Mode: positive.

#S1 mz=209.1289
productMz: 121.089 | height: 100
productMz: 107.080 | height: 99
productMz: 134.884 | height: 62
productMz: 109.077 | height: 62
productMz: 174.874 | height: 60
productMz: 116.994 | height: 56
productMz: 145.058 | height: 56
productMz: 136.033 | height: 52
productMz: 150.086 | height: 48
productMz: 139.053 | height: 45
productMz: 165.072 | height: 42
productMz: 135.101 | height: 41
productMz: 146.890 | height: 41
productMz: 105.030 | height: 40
Tentative composition C11H17N2O2+. Much of the strong signal is not assigned to this ion. RT = 4.9 min

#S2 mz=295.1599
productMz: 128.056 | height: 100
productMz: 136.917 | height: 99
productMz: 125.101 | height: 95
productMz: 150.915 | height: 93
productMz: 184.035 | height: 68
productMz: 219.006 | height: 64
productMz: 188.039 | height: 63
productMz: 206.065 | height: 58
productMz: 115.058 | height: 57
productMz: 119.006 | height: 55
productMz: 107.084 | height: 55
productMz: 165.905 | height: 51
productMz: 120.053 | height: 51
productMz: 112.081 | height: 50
No formula scored well. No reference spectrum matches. RT = 5.0 min

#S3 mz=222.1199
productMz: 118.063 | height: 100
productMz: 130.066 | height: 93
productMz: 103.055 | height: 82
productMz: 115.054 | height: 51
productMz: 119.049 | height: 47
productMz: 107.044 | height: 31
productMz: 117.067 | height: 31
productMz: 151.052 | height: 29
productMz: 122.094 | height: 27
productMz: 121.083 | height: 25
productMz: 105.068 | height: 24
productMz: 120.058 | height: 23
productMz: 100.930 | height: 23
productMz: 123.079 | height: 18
No formula scored well. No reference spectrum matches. RT = 5.2 min

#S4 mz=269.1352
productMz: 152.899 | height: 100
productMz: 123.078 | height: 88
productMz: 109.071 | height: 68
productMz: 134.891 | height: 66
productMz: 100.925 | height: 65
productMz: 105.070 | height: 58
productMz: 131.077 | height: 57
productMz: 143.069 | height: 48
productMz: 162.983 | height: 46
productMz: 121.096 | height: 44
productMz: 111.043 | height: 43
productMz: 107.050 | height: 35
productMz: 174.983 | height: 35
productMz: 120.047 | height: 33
Low-mass fragments fit 105.070 C8H9+. No formula scored well. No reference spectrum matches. RT = 5.2 min

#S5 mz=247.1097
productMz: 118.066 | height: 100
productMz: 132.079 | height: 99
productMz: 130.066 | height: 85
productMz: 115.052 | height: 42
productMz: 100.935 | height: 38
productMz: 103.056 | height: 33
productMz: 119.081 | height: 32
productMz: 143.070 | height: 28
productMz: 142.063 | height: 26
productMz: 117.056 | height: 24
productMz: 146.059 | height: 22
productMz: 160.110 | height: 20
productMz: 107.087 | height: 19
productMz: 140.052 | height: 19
Low-mass fragments fit 118.066 C8H8N+. No formula scored well. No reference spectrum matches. RT = 5.3 min

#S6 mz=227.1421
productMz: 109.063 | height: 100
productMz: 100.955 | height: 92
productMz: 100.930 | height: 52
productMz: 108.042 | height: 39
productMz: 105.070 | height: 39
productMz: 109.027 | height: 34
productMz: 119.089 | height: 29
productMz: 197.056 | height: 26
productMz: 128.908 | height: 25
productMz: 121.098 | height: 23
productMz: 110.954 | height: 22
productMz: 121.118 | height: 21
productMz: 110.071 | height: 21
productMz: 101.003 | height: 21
Low-mass fragments fit 105.070 C8H9+. No formula scored well. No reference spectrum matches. RT = 5.6 min

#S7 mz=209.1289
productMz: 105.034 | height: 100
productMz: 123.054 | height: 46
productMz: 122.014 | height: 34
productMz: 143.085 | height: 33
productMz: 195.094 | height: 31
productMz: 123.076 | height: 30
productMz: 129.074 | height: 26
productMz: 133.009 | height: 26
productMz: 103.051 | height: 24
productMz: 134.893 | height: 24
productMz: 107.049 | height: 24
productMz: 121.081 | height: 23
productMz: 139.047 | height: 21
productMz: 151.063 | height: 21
Low-mass fragments fit 107.049 C7H7O+. No formula scored well. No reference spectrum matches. RT = 5.7 min

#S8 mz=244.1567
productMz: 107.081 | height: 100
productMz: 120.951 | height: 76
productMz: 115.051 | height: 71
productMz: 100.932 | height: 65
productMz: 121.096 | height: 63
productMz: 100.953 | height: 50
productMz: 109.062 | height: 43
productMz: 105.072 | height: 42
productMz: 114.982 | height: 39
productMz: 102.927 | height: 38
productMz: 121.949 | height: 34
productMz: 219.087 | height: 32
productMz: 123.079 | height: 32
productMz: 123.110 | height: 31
No formula scored well. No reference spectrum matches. RT = 6.0 min

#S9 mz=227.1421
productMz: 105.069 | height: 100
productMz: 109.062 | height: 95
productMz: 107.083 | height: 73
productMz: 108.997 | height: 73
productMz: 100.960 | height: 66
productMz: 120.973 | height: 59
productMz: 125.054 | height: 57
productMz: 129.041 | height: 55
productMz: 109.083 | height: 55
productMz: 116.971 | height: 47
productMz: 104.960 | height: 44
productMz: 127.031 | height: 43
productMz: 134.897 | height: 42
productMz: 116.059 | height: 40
Low-mass fragments fit 105.069 C8H9+. No formula scored well. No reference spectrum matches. RT = 6.0 min

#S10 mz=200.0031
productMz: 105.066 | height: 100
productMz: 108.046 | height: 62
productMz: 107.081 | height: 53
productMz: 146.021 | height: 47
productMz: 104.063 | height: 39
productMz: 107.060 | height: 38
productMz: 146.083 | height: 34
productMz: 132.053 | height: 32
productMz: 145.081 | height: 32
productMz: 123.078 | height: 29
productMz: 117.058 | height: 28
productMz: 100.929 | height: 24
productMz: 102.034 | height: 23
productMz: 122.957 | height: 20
Low-mass fragments fit 102.034 C7H4N+. No formula scored well. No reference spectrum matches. RT = 6.1 min

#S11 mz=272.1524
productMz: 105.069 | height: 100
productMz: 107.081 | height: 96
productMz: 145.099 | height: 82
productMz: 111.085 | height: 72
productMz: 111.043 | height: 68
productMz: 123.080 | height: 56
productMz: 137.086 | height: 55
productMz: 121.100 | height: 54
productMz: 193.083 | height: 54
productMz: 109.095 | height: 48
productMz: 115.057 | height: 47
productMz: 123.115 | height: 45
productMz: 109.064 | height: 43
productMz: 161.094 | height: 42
No formula scored well. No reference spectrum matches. RT = 6.2 min

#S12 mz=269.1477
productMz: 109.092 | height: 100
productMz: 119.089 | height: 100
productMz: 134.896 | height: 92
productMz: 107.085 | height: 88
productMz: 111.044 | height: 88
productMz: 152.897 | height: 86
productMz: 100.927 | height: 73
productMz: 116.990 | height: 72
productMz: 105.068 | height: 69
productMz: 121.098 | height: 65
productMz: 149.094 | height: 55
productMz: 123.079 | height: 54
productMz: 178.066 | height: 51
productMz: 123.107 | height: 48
Low-mass fragments fit 107.085 C8H11+. No formula scored well. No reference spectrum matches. RT = 6.4 min

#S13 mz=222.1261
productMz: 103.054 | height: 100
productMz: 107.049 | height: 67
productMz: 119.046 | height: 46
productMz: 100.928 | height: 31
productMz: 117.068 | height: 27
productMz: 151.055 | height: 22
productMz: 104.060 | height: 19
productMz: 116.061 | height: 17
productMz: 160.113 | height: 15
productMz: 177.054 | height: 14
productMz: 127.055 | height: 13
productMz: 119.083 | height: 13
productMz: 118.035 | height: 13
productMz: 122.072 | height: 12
Low-mass fragments fit 160.113 C11H14N+, 103.054 C8H7+. No formula scored well. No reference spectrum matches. RT = 6.4 min

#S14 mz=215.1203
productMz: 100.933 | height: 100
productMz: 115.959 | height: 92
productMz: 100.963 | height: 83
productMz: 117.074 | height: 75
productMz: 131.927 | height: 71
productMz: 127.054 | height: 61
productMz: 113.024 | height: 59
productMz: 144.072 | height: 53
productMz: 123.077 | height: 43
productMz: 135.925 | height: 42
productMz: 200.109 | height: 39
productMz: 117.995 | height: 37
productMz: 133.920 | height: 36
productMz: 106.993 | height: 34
No formula scored well. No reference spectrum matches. RT = 6.6 min

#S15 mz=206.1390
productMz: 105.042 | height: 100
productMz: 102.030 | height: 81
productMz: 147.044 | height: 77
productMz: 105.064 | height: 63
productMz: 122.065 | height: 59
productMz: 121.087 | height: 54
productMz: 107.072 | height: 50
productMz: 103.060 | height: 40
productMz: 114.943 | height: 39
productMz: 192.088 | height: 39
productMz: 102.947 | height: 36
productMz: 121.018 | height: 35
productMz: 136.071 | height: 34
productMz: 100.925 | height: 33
Tentative composition C9H20NO4+. Much of the strong signal is not assigned to this ion. RT = 6.7 min

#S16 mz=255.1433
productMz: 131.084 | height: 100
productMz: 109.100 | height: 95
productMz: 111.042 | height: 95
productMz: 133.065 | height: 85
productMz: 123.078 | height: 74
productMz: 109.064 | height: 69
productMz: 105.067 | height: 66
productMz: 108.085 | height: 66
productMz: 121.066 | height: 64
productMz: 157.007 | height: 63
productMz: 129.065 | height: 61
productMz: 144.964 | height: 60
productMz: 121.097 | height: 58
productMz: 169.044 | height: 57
Low-mass fragments fit 129.065 C5H9N2O2+, 121.097 C4H13N2O2+, 121.066 C8H9O+. No formula scored well. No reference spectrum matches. RT = 6.9 min

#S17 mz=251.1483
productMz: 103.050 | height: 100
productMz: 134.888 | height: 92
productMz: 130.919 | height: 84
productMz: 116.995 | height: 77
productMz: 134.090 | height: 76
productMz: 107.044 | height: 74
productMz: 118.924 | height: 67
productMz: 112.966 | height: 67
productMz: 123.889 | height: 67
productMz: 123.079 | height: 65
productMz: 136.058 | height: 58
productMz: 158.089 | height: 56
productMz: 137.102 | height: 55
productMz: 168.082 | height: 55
Low-mass fragments fit 103.050 C3H7N2O2+. No formula scored well. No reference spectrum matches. RT = 6.9 min

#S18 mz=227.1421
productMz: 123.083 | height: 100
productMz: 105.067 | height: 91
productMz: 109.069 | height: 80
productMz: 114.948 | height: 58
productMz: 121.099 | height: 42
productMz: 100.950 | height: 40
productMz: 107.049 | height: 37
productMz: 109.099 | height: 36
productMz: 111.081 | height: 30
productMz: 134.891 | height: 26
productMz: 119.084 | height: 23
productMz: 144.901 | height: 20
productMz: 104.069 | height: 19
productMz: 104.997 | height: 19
Low-mass fragments fit 111.081 C7H11O+. No formula scored well. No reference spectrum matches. RT = 7.0 min

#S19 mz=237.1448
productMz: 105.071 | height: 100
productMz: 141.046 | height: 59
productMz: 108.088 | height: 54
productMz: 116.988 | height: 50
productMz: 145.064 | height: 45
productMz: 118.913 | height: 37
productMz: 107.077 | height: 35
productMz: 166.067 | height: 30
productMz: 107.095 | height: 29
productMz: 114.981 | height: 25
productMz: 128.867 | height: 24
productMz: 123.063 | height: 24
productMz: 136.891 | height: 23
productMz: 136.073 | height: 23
No formula scored well. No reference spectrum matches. RT = 7.1 min

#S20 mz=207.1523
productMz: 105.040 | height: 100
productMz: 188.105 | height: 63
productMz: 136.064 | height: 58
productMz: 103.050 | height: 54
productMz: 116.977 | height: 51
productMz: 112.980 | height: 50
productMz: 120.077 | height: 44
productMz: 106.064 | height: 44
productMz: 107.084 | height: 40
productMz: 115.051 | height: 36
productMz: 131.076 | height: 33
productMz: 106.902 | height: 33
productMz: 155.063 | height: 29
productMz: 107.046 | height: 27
No formula scored well. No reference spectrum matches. RT = 7.3 min

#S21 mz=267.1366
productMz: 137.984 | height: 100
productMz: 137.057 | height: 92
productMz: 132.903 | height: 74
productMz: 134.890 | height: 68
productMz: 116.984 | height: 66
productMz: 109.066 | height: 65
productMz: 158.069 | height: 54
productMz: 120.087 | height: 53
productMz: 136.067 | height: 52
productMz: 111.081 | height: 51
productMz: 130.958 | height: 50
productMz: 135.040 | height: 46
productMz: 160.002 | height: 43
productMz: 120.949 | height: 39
Low-mass fragments fit 111.081 C7H11O+, 109.066 C7H9O+. No formula scored well. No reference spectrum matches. RT = 7.4 min

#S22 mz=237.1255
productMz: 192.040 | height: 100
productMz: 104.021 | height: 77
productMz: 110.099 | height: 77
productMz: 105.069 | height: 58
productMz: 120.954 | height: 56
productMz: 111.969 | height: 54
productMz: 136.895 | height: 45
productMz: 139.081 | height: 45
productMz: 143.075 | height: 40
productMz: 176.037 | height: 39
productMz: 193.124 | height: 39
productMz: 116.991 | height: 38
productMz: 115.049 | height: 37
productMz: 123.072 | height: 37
Low-mass fragments fit 105.069 C8H9+. No formula scored well. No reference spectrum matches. RT = 7.6 min

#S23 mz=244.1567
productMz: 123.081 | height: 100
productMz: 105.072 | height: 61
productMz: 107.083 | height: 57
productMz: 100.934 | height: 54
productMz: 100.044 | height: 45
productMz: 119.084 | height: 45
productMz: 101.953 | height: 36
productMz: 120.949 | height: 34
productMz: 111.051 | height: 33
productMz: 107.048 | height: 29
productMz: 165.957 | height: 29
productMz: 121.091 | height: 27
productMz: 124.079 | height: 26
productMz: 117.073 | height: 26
No formula scored well. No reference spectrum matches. RT = 7.6 min

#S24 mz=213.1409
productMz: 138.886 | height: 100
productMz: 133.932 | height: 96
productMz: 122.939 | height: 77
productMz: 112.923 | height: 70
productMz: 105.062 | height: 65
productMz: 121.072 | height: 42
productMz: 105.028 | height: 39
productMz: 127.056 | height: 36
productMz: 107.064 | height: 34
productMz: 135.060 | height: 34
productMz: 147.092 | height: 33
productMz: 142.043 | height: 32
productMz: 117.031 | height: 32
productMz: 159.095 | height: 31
No formula scored well. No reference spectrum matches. RT = 7.8 min

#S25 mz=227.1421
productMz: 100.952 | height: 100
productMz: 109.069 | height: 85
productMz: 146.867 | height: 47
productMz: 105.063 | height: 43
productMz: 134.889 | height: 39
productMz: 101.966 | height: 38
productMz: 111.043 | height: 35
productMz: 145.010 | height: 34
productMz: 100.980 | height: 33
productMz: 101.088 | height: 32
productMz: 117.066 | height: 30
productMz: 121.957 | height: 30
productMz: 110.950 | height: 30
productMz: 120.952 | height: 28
No formula scored well. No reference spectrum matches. RT = 8.0 min

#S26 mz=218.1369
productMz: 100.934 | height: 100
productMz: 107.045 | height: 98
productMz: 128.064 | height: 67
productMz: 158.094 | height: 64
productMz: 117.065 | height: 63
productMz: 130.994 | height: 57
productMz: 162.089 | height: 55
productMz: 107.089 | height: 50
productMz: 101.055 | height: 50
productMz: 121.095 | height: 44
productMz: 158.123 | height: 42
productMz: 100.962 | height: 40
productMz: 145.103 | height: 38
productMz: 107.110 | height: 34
No formula scored well. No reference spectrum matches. RT = 8.1 min

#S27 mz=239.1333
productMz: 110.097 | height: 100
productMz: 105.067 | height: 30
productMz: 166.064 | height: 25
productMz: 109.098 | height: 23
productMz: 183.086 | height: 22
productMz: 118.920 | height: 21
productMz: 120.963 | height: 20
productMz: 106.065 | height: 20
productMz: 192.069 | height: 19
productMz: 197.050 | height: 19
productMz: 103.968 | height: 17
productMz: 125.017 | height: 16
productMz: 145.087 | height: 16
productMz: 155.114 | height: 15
Low-mass fragments fit 106.065 C7H8N+. No formula scored well. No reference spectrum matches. RT = 8.2 min

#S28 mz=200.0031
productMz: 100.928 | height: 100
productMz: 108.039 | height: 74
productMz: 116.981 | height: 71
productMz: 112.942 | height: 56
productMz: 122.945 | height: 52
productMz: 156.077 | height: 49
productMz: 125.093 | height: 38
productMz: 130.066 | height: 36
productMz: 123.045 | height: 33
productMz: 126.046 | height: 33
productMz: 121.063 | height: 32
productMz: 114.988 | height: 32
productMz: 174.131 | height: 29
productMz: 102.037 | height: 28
No formula scored well. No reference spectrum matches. RT = 8.4 min

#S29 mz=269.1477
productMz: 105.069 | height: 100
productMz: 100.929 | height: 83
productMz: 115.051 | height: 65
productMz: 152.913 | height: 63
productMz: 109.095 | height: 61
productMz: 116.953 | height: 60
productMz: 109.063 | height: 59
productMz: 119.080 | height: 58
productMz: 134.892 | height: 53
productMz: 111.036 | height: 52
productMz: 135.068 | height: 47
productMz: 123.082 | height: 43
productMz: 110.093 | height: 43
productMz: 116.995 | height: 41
No formula scored well. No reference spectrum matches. RT = 8.6 min

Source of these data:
Listed for the study as a whole: rat, mouse
Mass spectrometer: 6530 QTOF/MS
Preparation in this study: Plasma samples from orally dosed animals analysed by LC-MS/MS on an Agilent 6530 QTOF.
Sample metadata: material: plasma
Data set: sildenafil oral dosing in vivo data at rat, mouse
Keywords: sildenafil, in vivo, oral dosing, rat, mouse
